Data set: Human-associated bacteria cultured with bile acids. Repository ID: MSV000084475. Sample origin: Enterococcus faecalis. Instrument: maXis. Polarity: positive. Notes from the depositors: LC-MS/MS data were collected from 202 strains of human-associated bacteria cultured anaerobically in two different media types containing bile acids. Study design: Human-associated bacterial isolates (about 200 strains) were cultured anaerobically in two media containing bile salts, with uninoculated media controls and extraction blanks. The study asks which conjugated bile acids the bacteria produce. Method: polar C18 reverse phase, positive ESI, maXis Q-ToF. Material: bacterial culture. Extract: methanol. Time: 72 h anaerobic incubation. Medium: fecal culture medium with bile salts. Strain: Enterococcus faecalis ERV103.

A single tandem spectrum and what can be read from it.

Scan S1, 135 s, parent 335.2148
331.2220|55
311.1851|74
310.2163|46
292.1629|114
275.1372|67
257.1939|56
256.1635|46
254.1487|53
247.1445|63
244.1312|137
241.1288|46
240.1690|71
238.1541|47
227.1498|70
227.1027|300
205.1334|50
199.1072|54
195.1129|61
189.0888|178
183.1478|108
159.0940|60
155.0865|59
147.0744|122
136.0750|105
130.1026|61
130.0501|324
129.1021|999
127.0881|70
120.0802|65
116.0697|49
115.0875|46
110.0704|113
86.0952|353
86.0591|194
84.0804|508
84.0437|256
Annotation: Low-mass fragments fit 130.0501 C5H8NO3+, 84.0804 C5H10N+, 84.0437 C4H6NO+. Possible markers: 84.0804 (lysine or pipecolate immonium), 84.0437 (glutamate or glutamine fragment). Formula: undetermined. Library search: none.
